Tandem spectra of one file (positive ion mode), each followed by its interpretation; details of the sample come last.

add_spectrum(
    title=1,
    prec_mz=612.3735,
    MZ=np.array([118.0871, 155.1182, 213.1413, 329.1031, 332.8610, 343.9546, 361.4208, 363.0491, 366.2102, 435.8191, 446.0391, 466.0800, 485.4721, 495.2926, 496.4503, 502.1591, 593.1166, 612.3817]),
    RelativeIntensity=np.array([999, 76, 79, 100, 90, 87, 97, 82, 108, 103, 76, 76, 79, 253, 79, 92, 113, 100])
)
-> Fragments with one fitting formula: 155.1182 C8H15N2O+. No confident formula. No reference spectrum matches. Retention time: 2.4 min.

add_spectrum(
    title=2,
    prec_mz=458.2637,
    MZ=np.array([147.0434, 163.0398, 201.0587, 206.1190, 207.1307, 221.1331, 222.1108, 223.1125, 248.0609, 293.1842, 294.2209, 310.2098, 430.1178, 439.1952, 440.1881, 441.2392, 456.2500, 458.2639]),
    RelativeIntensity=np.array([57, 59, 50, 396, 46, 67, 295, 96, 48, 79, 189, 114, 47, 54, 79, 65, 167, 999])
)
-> The ion is C25H36N3O5+. A better scan would help confirm this. Retention time: 2.4 min.

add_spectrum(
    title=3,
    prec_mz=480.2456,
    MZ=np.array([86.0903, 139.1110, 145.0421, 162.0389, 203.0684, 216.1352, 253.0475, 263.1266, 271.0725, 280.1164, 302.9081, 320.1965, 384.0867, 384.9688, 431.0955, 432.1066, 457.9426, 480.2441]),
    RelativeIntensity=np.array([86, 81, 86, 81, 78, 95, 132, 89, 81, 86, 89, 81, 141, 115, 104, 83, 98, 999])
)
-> The ion is C25H35N3NaO5+. This ion alone may not settle the call. Retention time: 2.4 min.

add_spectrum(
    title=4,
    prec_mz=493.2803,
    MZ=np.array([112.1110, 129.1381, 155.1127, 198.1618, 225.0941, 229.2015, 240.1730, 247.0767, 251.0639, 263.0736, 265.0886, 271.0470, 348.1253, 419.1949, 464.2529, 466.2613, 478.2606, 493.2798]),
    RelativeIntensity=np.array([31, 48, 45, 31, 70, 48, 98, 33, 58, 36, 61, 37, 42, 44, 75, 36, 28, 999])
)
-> The ion is C28H37N4O4+. A better scan would help confirm this. Retention time: 2.4 min.

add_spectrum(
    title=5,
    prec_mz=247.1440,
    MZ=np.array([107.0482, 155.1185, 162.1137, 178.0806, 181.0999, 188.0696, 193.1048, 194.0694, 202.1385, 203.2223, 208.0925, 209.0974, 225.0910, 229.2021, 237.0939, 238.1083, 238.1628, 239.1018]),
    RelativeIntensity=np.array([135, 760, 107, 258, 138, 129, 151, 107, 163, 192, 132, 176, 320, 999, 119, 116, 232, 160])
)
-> Tentative composition C14H19N2O2+. A better scan would help confirm this. Some main peaks are unassigned, so the spectrum may be mixed. Retention time: 2.4 min.

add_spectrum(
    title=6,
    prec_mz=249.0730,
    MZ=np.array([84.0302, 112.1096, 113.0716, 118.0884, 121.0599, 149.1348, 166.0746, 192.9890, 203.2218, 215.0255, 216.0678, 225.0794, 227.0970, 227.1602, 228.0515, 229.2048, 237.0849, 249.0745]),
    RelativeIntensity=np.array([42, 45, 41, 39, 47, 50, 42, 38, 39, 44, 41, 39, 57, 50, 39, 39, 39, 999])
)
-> Tentative composition C11H14NaO5+. Possibly formed in the source. Retention time: 2.5 min.

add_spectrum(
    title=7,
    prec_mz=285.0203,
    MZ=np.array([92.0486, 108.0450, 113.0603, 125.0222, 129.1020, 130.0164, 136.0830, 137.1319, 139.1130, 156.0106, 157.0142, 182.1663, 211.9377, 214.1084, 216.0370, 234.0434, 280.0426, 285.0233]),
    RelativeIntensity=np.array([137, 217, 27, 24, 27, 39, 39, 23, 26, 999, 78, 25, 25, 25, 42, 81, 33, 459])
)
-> Tentatively Sulfachloropyridazine, Nc1ccc(S(=O)(=O)Nc2ccc(Cl)nn2)cc1 (C10H9ClN4O2S, [M+H]+). Class: Benzene and substituted derivatives. A better scan would help confirm this. Retention time: 2.5 min.
Possible structures for C10H9ClN4O2S [M+H]+ (probability): Sulfachloropyridazine, Nc1ccc(S(=O)(=O)Nc2ccc(Cl)nn2)cc1 (0.52); Sulfaclozine, Nc1ccc(S(=O)(=O)Nc2cncc(Cl)n2)cc1 (0.33); not listed (0.15)
Peak formulas, by exact mass: 285.0233 C10H10ClN4O2S+ (precursor); 156.0106 C6H6NO2S+; 108.0450 C6H6NO+; 92.0486 C6H6N+

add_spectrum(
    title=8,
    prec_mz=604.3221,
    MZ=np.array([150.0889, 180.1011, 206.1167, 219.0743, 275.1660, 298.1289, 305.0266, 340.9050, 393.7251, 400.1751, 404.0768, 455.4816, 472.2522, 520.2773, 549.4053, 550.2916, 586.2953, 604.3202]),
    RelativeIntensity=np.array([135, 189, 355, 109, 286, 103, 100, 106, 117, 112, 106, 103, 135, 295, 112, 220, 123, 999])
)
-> Neutral losses: 3 H2O to 550.2916. Candidate ion formulas, none certain: C31H46N3O9+, score 0.10. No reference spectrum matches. Retention time: 2.5 min.

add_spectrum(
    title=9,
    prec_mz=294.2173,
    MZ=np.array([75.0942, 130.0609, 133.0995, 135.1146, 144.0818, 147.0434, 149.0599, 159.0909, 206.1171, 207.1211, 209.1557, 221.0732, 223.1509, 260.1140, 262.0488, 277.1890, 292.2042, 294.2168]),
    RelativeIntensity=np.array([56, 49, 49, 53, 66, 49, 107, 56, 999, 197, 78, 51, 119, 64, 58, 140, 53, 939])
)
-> Ion C16H28N3O2+, likely [M+H]+ of C16H27N3O2; structure open. Retention time: 2.6 min.
Possible structures for C16H27N3O2 [M+H]+ (probability): Cc1ccc(OCC(=O)NCCCNCCCCN)cc1 (in silico) (0.05); COc1cc(C(=O)NCCCNCCCCN)ccc1C (in silico) (0.05); NCCCCNCCCNC(=O)CCc1ccc(O)cc1 (in silico) (0.04); not listed (0.86)
Peak formulas, by exact mass: 294.2168 C16H28N3O2+ (precursor); 206.1171 C12H16NO2+; 159.0909 C10H11N2+; 149.0599 C9H9O2+; 147.0434 C9H7O2+; 130.0609 C4H8N3O2+

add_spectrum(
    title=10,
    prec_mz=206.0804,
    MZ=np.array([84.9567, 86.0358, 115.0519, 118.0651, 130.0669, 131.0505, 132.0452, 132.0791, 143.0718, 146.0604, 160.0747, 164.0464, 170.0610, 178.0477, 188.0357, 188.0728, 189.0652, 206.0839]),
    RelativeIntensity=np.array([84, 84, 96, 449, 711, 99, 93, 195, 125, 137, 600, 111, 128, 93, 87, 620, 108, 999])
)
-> Neutral losses: CH2O2 to 160.0747, C2H4O2 to 146.0604, C2H2O3 to 132.0791. Fragments with one fitting formula: 118.0651 C8H8N+. No confident formula. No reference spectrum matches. Retention time: 2.6 min.

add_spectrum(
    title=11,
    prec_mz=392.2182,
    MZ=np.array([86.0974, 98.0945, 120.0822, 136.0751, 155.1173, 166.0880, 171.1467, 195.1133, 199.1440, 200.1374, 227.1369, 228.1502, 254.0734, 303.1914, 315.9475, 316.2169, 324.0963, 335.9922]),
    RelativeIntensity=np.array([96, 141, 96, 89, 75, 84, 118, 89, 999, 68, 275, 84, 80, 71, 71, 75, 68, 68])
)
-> Tentative composition C20H30N3O5+. Retention time: 2.6 min.
Peak formulas, by exact mass: 303.1914 C14H27N2O5+; 228.1502 C14H18N3+; 199.1440 C10H19N2O2+; 195.1133 C10H15N2O2+; 155.1173 C8H15N2O+; 136.0751 C8H10NO+; 86.0974 C5H12N+

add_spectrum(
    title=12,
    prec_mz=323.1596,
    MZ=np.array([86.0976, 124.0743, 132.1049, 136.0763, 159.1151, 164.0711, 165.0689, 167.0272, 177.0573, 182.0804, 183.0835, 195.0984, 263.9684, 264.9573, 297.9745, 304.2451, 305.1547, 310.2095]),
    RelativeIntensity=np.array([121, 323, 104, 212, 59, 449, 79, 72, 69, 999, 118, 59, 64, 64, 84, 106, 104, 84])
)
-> Ion C16H23N2O5+, likely [M+H]+ of C16H22N2O5; structure open. Retention time: 2.6 min.
Peak formulas, by exact mass: 195.0984 C6H15N2O5+; 182.0804 C9H12NO3+; 165.0689 C13H9+; 164.0711 C9H10NO2+; 136.0763 C8H10NO+

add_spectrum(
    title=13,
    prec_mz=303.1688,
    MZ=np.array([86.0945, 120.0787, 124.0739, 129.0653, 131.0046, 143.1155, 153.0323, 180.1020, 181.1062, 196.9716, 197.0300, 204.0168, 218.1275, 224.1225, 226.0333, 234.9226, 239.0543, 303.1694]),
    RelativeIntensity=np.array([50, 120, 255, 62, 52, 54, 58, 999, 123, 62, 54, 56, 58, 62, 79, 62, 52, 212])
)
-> Ion C17H23N2O3+, likely [M+H]+ of C17H22N2O3; structure open. A better scan would help confirm this. Retention time: 2.6 min.
Peak formulas, by exact mass: 303.1694 C17H23N2O3+ (precursor); 180.1020 C10H14NO2+; 129.0653 C5H9N2O2+

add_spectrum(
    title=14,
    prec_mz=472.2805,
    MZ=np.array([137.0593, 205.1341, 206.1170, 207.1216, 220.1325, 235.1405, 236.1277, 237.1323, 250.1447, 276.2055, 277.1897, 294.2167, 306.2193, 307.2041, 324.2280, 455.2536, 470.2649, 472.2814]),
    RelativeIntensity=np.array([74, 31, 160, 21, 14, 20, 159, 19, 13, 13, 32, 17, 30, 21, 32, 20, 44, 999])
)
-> Tentative composition C26H38N3O5+. Retention time: 2.6 min.
Possible structures for C26H37N3O5 [M+H]+ (probability): COc1cc(CCC(=O)NCCCN(CCCCN)C(=O)CCc2ccc(O)cc2)ccc1O (in silico) (0.07); COc1cc(CCC(=O)NCCCCNCCCNC(=O)CCc2ccc(O)cc2)ccc1O (in silico) (0.03); not listed (0.90)
Peak formulas, by exact mass: 472.2814 C26H38N3O5+ (precursor); 455.2536 C26H35N2O5+; 324.2280 C17H30N3O3+; 307.2041 C20H25N3+•; 306.2193 C19H30O3+•; 294.2167 C16H28N3O2+; 250.1447 C14H20NO3+; 236.1277 C13H18NO3+; 220.1325 C13H18NO2+; 206.1170 C12H16NO2+; 205.1341 C12H17N2O+; 137.0593 C8H9O2+

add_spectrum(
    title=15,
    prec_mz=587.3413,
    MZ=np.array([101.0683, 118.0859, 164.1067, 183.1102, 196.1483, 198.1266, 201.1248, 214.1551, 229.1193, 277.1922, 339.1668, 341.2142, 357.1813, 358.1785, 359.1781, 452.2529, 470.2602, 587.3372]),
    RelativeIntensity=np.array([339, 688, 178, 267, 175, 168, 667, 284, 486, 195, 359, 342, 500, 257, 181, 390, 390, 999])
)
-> Tentative composition C26H47N6O9+. A better scan would help confirm this. Retention time: 2.6 min.
Peak formulas, by exact mass: 587.3372 C26H47N6O9+ (precursor); 470.2602 C21H36N5O7+; 359.1781 C11H27N4O9+; 341.2142 C11H29N6O6+; 339.1668 C15H23N4O5+; 229.1193 C11H13N6+; 214.1551 C10H20N3O2+; 164.1067 C10H14NO+; 118.0859 C5H12NO2+

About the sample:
Sample origin: Homo sapiens
Mass spectrometer: impact
Clinical group: healthy
Material: feces
Time: day 2
Extract: ethanol-water (9:1)
Method: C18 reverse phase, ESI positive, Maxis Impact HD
Dataset: Malawi Legume Study
Keywords: Stool, metabolomics
MassIVE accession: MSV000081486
